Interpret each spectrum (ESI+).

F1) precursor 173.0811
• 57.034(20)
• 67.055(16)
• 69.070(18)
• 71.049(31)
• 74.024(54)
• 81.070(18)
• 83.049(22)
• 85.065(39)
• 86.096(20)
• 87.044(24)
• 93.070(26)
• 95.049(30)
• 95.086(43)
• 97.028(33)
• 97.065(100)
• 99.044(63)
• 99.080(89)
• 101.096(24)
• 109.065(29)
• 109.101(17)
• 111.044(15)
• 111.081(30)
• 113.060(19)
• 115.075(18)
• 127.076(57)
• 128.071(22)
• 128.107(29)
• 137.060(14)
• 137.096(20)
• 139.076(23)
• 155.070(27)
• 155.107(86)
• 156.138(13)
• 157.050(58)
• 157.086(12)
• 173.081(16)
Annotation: Precursor loses H2O to 155.070, CH2O2 to 127.076, CH2O2 + H2O to 109.065, C2H2O3 to 99.080. Fragments with one fitting formula: 157.086 C8H13O3+, 157.050 C7H9O4+, 155.070 C8H11O3+, 139.076 C8H11O2+, 128.071 C6H10NO2+, 127.076 C7H11O2+, 115.075 C6H11O2+, 113.060 C6H9O2+, 111.081 C7H11O+, 111.044 C6H7O2+, 109.065 C7H9O+, 101.096 C6H13O+, 99.080 C6H11O+, 99.044 C5H7O2+, 97.065 C6H9O+, 97.028 C5H5O2+, 95.086 C7H11+, 95.049 C6H7O+, 93.070 C7H9+, 87.044 C4H7O2+, 85.065 C5H9O+, 83.049 C5H7O+, 81.070 C6H9+, 71.049 C4H7O+, 69.070 C5H9+, 67.055 C5H7+, 57.034 C3H5O+. No formula scored well. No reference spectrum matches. Retention 0.6 min.

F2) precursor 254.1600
• 59.050(8) "C3H7O+"
• 70.065(11) "C4H8N+"
• 83.049(6) "C5H7O+"
• 84.081(8) "C5H10N+"
• 87.044(100) "C4H7O2+"
• 89.060(11) "C4H9O2+"
• 100.076(8) "C5H10NO+"
• 103.039(9) "C4H7O3+"
• 113.964(6)
• 124.076(8) "C7H10NO+"
• 126.055(6) "C6H8NO2+"
• 127.039(6) "C6H7O3+"
• 131.070(6) "C6H11O3+"
• 133.086(9) "C6H13O3+"
• 137.060(11) "C8H9O2+"
• 151.076(8) "C9H11O2+"
• 152.995(10)
• 162.091(7)
• 163.096(15) "C7H15O4+ (loss of C3H9NO2)"
• 167.085(30)
• 180.990(15)
• 181.086(6)
• 190.087(6)
• 190.983(7)
• 195.113(16)
• 209.102(20) "C8H17O6+ (loss of C2H7N)"
• 210.113(6)
• 218.154(6)
• 219.149(12)
• 236.092(9)
• 236.128(6)
• 237.123(12)
• 237.160(17)
• 238.119(13)
• 238.143(10)
• 239.149(6)
Annotation: Best ion formula, uncertain: C10H24NO6+. Retention 0.6 min.

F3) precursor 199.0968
• 67.055(9) "C5H7+"
• 71.049(19) "C4H7O+"
• 79.054(12) "C6H7+"
• 81.070(14) "C6H9+"
• 83.049(11) "C5H7O+"
• 85.028(36) "C4H5O2+"
• 85.065(13) "C5H9O+"
• 93.070(43) "C7H9+"
• 95.049(54) "C6H7O+"
• 95.085(13) "C7H11+"
• 97.065(27) "C6H9O+"
• 99.044(99) "C5H7O2+"
• 100.076(33)
• 101.023(11) "C4H5O3+ (loss of C6H10O)"
• 107.086(21) "C8H11+ (loss of C2H4O4)"
• 109.065(33) "C7H9O+ (loss of C3H6O3)"
• 111.081(38) "C7H11O+ (loss of C3H4O3)"
• 112.076(9)
• 113.060(29) "C6H9O2+ (loss of C4H6O2)"
• 121.065(29) "C8H9O+ (loss of C2H6O3)"
• 123.044(17) "C7H7O2+ (loss of C3H8O2)"
• 126.092(16)
• 127.039(12) "C6H7O3+ (loss of C4H8O)"
• 128.951(13)
• 135.081(69) "C9H11O+ (loss of CH2O2 + H2O)"
• 137.060(37) "C8H9O2+ (loss of C2H6O2)"
• 139.076(72) "C8H11O2+ (loss of C2H4O2)"
• 141.055(35) "C7H9O3+ (loss of C3H6O)"
• 153.091(26) "C9H13O2+ (loss of CH2O2)"
• 154.086(100)
• 155.070(71) "C8H11O3+ (loss of C2H4O)"
• 163.075(47) "C10H11O2+ (loss of 2 H2O)"
• 181.086(79) "C10H13O3+ (loss of H2O)"
• 182.081(22)
• 183.065(19) "C9H11O4+ (loss of CH4)"
• 199.097(22) "C10H15O4+ (precursor)"
Annotation: Ion formula C10H15O4+; adduct and structure open. A better scan would help confirm this. Retention 0.6 min.

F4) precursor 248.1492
• 56.050(43) "C3H6N+"
• 69.070(24) "C5H9+"
• 70.065(21) "C4H8N+"
• 71.049(17) "C4H7O+"
• 72.081(15) "C4H10N+"
• 86.096(76) "C5H12N+"
• 88.039(41) "C3H6NO2+"
• 95.049(17) "C6H7O+"
• 97.065(19) "C6H9O+"
• 104.053(100)
• 107.086(35) "C8H11+"
• 109.065(15) "C7H9O+"
• 116.071(42) "C5H10NO2+"
• 125.096(56) "C8H13O+"
• 132.102(55) "C6H14NO2+"
• 134.081(49) "C5H12NO3+"
• 141.103(20)
• 151.075(18) "C9H11O2+ (loss of C2H11NO3)"
• 166.086(18) "C9H12NO2+ (loss of C2H10O3)"
• 167.107(18) "C10H15O2+ (loss of CH7NO3)"
• 169.086(19) "C9H13O3+ (loss of C2H9NO2)"
• 184.043(16)
• 185.081(28) "C9H13O4+ (loss of C2H9NO)"
• 186.113(17) "C9H16NO3+ (loss of C2H6O2)"
• 195.102(22) "C11H15O3+ (loss of 2 H2O + NH3)"
• 197.081(16)
• 201.124(63)
• 202.127(19)
• 212.092(16)
• 213.076(16)
• 215.091(31)
• 230.048(21)
• 230.139(28) "C11H20NO4+ (loss of H2O)"
• 232.118(24) "C10H18NO5+ (loss of CH4)"
• 232.132(17)
• 248.149(29) "C11H22NO5+ (precursor)"
Annotation: Best ion formula, uncertain: C11H22NO5+. Retention 0.6 min.

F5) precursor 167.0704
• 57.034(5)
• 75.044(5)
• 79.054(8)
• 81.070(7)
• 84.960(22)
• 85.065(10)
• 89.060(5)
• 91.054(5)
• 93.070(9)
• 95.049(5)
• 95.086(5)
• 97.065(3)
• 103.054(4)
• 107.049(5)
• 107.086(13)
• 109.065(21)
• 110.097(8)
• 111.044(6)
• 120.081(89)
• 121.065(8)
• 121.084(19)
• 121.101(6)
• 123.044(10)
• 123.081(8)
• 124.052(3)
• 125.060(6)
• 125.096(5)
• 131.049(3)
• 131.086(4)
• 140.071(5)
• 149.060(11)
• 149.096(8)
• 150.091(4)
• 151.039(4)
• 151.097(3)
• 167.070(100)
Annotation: Precursor loses H2O to 149.060, C2H2O3 to 93.070. Fragments with one fitting formula: 125.060 C7H9O2+, 123.081 C8H11O+, 123.044 C7H7O2+, 121.065 C8H9O+, 111.044 C6H7O2+, 109.065 C7H9O+, 107.086 C8H11+, 107.049 C7H7O+, 95.086 C7H11+, 95.049 C6H7O+, 93.070 C7H9+, 91.054 C7H7+, 89.060 C4H9O2+, 85.065 C5H9O+, 81.070 C6H9+, 79.054 C6H7+, 75.044 C3H7O2+, 57.034 C3H5O+. No formula scored well. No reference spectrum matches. Retention 0.7 min.

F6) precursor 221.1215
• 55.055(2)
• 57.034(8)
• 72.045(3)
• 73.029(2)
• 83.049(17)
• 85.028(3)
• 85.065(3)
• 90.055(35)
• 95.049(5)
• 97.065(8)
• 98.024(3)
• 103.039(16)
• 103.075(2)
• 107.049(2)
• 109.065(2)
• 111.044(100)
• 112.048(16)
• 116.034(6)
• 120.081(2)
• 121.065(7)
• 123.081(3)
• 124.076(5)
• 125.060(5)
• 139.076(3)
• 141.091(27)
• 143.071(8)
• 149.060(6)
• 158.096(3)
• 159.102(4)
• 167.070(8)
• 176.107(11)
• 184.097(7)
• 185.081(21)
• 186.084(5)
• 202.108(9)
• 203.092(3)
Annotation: Best ion formula, uncertain: C9H18NO5+. What was isolated is the M+1 isotope of that ion. Retention 0.7 min.

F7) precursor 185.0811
• 55.018(18) "C3H3O+"
• 57.034(16) "C3H5O+"
• 73.029(11) "C3H5O2+"
• 79.054(16) "C6H7+"
• 81.070(11) "C6H9+"
• 83.049(11) "C5H7O+"
• 85.028(21) "C4H5O2+"
• 85.065(21) "C5H9O+"
• 93.070(12) "C7H9+ (loss of C2H4O4)"
• 95.049(9) "C6H7O+ (loss of C3H6O3)"
• 95.086(13) "C7H11+ (loss of C2H2O4)"
• 97.065(21) "C6H9O+ (loss of C3H4O3)"
• 98.060(10)
• 107.049(10) "C7H7O+ (loss of C2H6O3)"
• 107.086(18) "C8H11+ (loss of CH2O4)"
• 109.065(40) "C7H9O+ (loss of C2H4O3)"
• 111.044(20) "C6H7O2+ (loss of C3H6O2)"
• 113.096(19) "C7H13O+ (loss of C2O3)"
• 114.092(9)
• 121.065(29) "C8H9O+ (loss of CH2O2 + H2O)"
• 123.081(8) "C8H11O+ (loss of CH2O3)"
• 125.060(15) "C7H9O2+ (loss of C2H4O2)"
• 125.096(17)
• 125.108(25)
• 126.092(100)
• 127.095(7)
• 128.107(11)
• 131.086(7)
• 139.076(8) "C8H11O2+ (loss of CH2O2)"
• 143.118(11)
• 145.134(9)
• 149.060(15) "C9H9O2+ (loss of 2 H2O)"
• 149.096(9)
• 155.107(10)
• 167.070(8) "C9H11O3+ (loss of H2O)"
• 167.107(18)
Annotation: Ion formula C9H13O4+; adduct and structure open. Retention 0.7 min.

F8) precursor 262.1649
• 70.065(11) "C4H8N+"
• 84.044(68) "C4H6NO+"
• 85.048(7)
• 86.097(93) "C5H12N+"
• 87.044(6) "C4H7O2+"
• 87.100(9)
• 88.039(8) "C3H6NO2+"
• 95.049(7) "C6H7O+"
• 99.044(9) "C5H7O2+"
• 102.055(14) "C4H8NO2+"
• 109.065(11) "C7H9O+"
• 113.060(7) "C6H9O2+"
• 116.034(22) "C4H6NO3+"
• 127.076(17) "C7H11O2+"
• 129.066(19)
• 132.102(77) "C6H14NO2+"
• 133.106(11)
• 141.066(10)
• 151.076(15) "C9H11O2+"
• 162.040(11) "C5H8NO5+"
• 172.097(7) "C8H14NO3+ (loss of C4H10O2)"
• 181.086(8) "C10H13O3+ (loss of C2H11NO2)"
• 183.102(8) "C10H15O3+ (loss of C2H9NO2)"
• 191.107(7) "C12H15O2+ (loss of H9NO3)"
• 197.129(100)
• 198.133(22)
• 199.097(11) "C10H15O4+ (loss of C2H9NO)"
• 200.129(14) "C10H18NO3+ (loss of C2H6O2)"
• 209.081(7)
• 216.123(8) "C10H18NO4+ (loss of C2H6O)"
• 227.092(6)
• 243.134(47)
• 244.138(13)
• 244.154(6) "C12H22NO4+ (loss of H2O)"
• 245.092(7)
• 246.133(13) "C11H20NO5+ (loss of CH4)"
Annotation: Ion formula C12H24NO5+; adduct and structure open. Likely class: Fatty Acyls. A better scan would help confirm this. Retention 0.7 min.

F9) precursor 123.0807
• 55.018(10) "C3H3O+ (loss of C5H8)"
• 55.055(7) "C4H7+ (loss of C4H4O)"
• 56.965(4)
• 65.039(4) "C5H5+ (loss of C3H6O)"
• 67.055(58) "C5H7+ (loss of C3H4O)"
• 68.050(5)
• 68.058(5)
• 69.034(4) "C4H5O+ (loss of C4H6)"
• 69.070(9) "C5H9+ (loss of C3H2O)"
• 70.013(4)
• 79.018(14) "C5H3O+ (loss of C3H8)"
• 79.054(51) "C6H7+ (loss of C2H4O)"
• 80.050(15)
• 80.058(3)
• 81.034(4) "C5H5O+ (loss of C3H6)"
• 81.045(3)
• 81.057(4)
• 81.070(30) "C6H9+ (loss of C2H2O)"
• 82.014(3)
• 82.065(14)
• 89.060(3)
• 93.070(9) "C7H9+ (loss of CH2O)"
• 94.065(12)
• 95.049(32) "C6H7O+ (loss of C2H4)"
• 95.086(68) "C7H11+ (loss of CO)"
• 96.044(20)
• 96.081(57)
• 97.065(14) "C6H9O+ (loss of C2H2)"
• 100.024(7)
• 105.034(3)
• 105.070(34) "C8H9+ (loss of H2O)"
• 106.065(4)
• 106.073(5)
• 107.073(17)
• 112.040(11)
• 123.081(100) "C8H11O+ (precursor)"
Annotation: C8H11O+; most likely C8H10O as [M+H]+. No structure assigned. Retention 0.7 min.

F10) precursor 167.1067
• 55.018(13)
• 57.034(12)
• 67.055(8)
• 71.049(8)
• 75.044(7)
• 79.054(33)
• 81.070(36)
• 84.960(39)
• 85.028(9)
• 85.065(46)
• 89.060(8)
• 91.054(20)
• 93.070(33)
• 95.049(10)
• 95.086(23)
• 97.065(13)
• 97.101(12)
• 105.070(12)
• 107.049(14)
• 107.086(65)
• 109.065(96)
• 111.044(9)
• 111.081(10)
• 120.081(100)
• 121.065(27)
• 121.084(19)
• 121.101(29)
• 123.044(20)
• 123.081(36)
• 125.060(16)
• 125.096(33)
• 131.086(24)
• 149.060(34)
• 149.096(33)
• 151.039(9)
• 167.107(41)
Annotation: Precursor loses H2O to 149.096, C2H2O to 125.096, CH2O2 to 121.101, C2H4O2 to 107.086. Fragments with one fitting formula: 149.096 C10H13O+, 125.096 C8H13O+, 125.060 C7H9O2+, 123.081 C8H11O+, 123.044 C7H7O2+, 121.101 C9H13+, 121.065 C8H9O+, 120.081 C8H10N+, 111.081 C7H11O+, 111.044 C6H7O2+, 109.065 C7H9O+, 107.086 C8H11+, 107.049 C7H7O+, 105.070 C8H9+, 97.101 C7H13+, 97.065 C6H9O+, 95.086 C7H11+, 95.049 C6H7O+, 93.070 C7H9+, 91.054 C7H7+, 89.060 C4H9O2+, 85.065 C5H9O+, 85.028 C4H5O2+, 81.070 C6H9+, 79.054 C6H7+, 75.044 C3H7O2+, 71.049 C4H7O+, 67.055 C5H7+, 57.034 C3H5O+, 55.018 C3H3O+. Commonly read as 120.081 (phenylalanine immonium), 91.054 (benzyl or tropylium), though other structures fit. No formula scored well. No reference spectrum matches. Retention 0.7 min.

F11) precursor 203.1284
• 55.018(18) "C3H3O+"
• 60.045(9)
• 73.029(10) "C3H5O2+"
• 79.054(9) "C6H7+"
• 81.070(7) "C6H9+"
• 83.049(5) "C5H7O+"
• 85.028(10) "C4H5O2+"
• 86.097(6)
• 93.070(5) "C7H9+"
• 95.086(18) "C7H11+"
• 97.028(8) "C5H5O2+"
• 97.065(27) "C6H9O+"
• 99.044(8) "C5H7O2+"
• 101.023(5) "C4H5O3+"
• 101.060(5) "C5H9O2+"
• 107.049(7) "C7H7O+ (loss of C3H12O3)"
• 107.086(5) "C8H11+ (loss of C2H8O4)"
• 109.065(100) "C7H9O+ (loss of C3H10O3)"
• 110.068(9)
• 113.096(34) "C7H13O+ (loss of C3H6O3)"
• 121.065(20) "C8H9O+ (loss of C2H10O3)"
• 123.081(7) "C8H11O+ (loss of C2H8O3)"
• 125.060(16) "C7H9O2+ (loss of C3H10O2)"
• 125.096(19) "C8H13O+ (loss of C2H6O3)"
• 127.076(38) "C7H11O2+ (loss of C3H8O2)"
• 139.076(15) "C8H11O2+ (loss of C2H8O2)"
• 143.071(11) "C7H11O3+ (loss of C3H8O)"
• 149.060(18)
• 151.075(7) "C9H11O2+ (loss of CH8O2)"
• 155.107(42) "C9H15O2+ (loss of CH4O2)"
• 158.118(5)
• 167.070(14)
• 167.107(16) "C10H15O2+ (loss of 2 H2O)"
• 169.086(7) "C9H13O3+ (loss of CH6O)"
• 185.081(16)
• 185.117(7) "C10H17O3+ (loss of H2O)"
Annotation: C10H19O4+; most likely C10H18O4 as [M+H]+. No structure assigned. Retention 0.7 min.

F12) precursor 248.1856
• 70.065(15)
• 71.049(10) "C4H7O+"
• 81.070(10) "C6H9+"
• 85.065(37) "C5H9O+"
• 86.097(63)
• 88.039(36)
• 95.086(18) "C7H11+"
• 97.065(18) "C6H9O+"
• 99.044(10) "C5H7O2+"
• 104.053(14)
• 107.086(20) "C8H11+"
• 109.065(75) "C7H9O+"
• 113.096(19) "C7H13O+"
• 116.071(26)
• 121.101(12) "C9H13+"
• 125.096(27) "C8H13O+"
• 127.076(42) "C7H11O2+"
• 132.102(41)
• 133.106(17)
• 134.082(10)
• 141.103(18)
• 149.096(20) "C10H13O+ (loss of C2H13NO3)"
• 155.107(100) "C9H15O2+ (loss of C3H11NO2)"
• 156.110(10)
• 166.086(19)
• 167.107(85) "C10H15O2+ (loss of C2H11NO2)"
• 169.086(17)
• 184.097(10)
• 185.118(92) "C10H17O3+ (loss of C2H9NO)"
• 195.102(16)
• 201.124(29)
• 212.092(13)
• 213.112(11)
• 215.091(19)
• 232.118(17)
• 248.185(14) "C12H26NO4+ (precursor)"
Annotation: Best ion formula, uncertain: C12H26NO4+. Retention 0.7 min.

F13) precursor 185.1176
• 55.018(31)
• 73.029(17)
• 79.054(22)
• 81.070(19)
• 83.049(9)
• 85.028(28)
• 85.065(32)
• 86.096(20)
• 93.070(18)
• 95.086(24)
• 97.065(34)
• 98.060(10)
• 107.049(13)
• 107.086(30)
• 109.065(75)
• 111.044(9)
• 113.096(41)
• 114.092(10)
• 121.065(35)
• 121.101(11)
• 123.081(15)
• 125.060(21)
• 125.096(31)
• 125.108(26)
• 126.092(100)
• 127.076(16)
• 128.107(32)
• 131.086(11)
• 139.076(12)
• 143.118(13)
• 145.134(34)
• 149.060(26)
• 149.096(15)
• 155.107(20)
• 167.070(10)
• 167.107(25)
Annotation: Precursor loses H2O to 167.107, CH2O to 155.107, 2 H2O to 149.096, C2H4O2 to 125.096. Fragments with one fitting formula: 155.107 C9H15O2+, 143.118 C7H15N2O+, 139.076 C8H11O2+, 128.107 C7H14NO+, 127.076 C7H11O2+, 126.092 C7H12NO+, 125.108 C7H13N2+, 125.096 C8H13O+, 125.060 C7H9O2+, 123.081 C8H11O+, 121.101 C9H13+, 114.092 C6H12NO+, 113.096 C7H13O+, 111.044 C6H7O2+, 109.065 C7H9O+, 107.086 C8H11+, 97.065 C6H9O+, 95.086 C7H11+, 93.070 C7H9+, 85.065 C5H9O+, 85.028 C4H5O2+, 83.049 C5H7O+, 81.070 C6H9+, 79.054 C6H7+, 73.029 C3H5O2+, 55.018 C3H3O+. No formula scored well. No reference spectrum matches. Retention 0.7 min.

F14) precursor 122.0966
• 53.039(1) "C4H5+ (loss of C4H7N)"
• 55.018(1)
• 55.055(1) "C4H7+ (loss of C4H5N)"
• 56.965(1)
• 61.040(1)
• 65.039(1) "C5H5+ (loss of C3H7N)"
• 67.055(7) "C5H7+ (loss of C3H5N)"
• 70.013(1)
• 79.018(3)
• 79.054(5) "C6H7+ (loss of C2H5N)"
• 80.050(2) "C5H6N+ (loss of C3H6)"
• 81.034(1)
• 81.057(2)
• 81.070(5) "C6H9+ (loss of C2H3N)"
• 82.014(1)
• 82.065(3) "C5H8N+ (loss of C3H4)"
• 88.023(1)
• 91.054(1) "C7H7+ (loss of CH5N)"
• 93.070(3) "C7H9+ (loss of CH3N)"
• 94.065(7) "C6H8N+ (loss of C2H4)"
• 95.049(6)
• 95.086(9) "C7H11+ (loss of HCN)"
• 96.044(1)
• 96.081(1) "C6H10N+ (loss of C2H2)"
• 100.024(2)
• 103.054(1)
• 105.034(1)
• 105.070(9) "C8H9+ (loss of NH3)"
• 106.065(1) "C7H8N+ (loss of CH4)"
• 106.073(1)
• 107.073(10) "C7H9N+•"
• 108.076(1)
• 112.039(1)
• 122.097(100) "C8H12N+ (precursor)"
Annotation: Ion formula C8H12N+; adduct and structure open. A better scan would help confirm this. Retention 0.7 min.

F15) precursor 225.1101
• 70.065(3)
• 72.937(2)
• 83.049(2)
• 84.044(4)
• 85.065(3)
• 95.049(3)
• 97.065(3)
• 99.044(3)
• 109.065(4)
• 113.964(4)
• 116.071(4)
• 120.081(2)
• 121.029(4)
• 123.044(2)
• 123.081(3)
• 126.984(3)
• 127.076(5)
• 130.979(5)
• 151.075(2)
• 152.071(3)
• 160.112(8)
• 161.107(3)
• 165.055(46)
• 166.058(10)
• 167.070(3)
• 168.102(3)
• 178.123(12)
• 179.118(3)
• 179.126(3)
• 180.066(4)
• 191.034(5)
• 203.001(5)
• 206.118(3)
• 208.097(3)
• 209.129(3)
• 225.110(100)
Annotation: Ion formula C10H18NaO4+; adduct and structure open. Another ion of the same compound would help confirm this. Retention 0.7 min.

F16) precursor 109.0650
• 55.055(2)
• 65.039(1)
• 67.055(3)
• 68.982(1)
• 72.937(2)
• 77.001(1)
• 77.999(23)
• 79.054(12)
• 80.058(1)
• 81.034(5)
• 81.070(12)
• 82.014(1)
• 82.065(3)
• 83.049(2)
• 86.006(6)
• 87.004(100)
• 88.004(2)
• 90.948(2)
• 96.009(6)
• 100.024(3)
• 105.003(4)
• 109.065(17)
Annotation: Ion formula C7H9O+; adduct and structure open. Another ion of the same compound would help confirm this. Some main peaks are unassigned, so the spectrum may be mixed. Retention 0.8 min.

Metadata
Organism or sample type: Homo sapiens
MS platform: Q Exactive
Study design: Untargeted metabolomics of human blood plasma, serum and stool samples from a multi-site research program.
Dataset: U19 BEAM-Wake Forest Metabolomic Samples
Tags: Serum, Plasma, Fecal
